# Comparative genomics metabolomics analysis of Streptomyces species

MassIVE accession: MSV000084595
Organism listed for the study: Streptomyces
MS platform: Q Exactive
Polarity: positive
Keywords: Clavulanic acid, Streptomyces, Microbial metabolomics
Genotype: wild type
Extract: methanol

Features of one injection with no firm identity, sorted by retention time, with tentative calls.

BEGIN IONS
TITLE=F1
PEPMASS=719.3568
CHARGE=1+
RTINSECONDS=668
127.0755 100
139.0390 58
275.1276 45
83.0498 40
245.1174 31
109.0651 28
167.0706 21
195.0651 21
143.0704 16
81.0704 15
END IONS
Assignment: Small ions: 167.0706 C9H11O3+, 143.0704 C7H11O3+, 139.0390 C7H7O3+, 127.0755 C7H11O2+, 109.0651 C7H9O+, 83.0498 C5H7O+, 81.0704 C6H9+. Formula candidates: C45H51O8+ (100% of fragment height).

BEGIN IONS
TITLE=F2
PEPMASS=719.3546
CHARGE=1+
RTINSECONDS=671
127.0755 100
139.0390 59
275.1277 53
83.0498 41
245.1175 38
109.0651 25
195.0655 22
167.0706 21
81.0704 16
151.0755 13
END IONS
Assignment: Small ions: 167.0706 C9H11O3+, 139.0390 C7H7O3+, 127.0755 C7H11O2+, 109.0651 C7H9O+, 83.0498 C5H7O+, 81.0704 C6H9+. Formula candidates: C40H51N2O10+ (94% of fragment height); C43H52NaO8+ (94% of fragment height).

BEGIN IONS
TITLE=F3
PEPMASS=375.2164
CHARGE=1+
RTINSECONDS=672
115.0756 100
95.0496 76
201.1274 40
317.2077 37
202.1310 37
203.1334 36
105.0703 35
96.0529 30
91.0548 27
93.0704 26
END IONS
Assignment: Likely formula C22H30O5 ([M+H]+, ion C22H31O5+). (p = 0.84).
Peak assignments: m/z 201.1274 C14H17O+ (loss of C8H14O4) | m/z 115.0756 C6H11O2+ | m/z 105.0703 C8H9+ | m/z 95.0496 C6H7O+ | m/z 93.0704 C7H9+ | m/z 91.0548 C7H7+
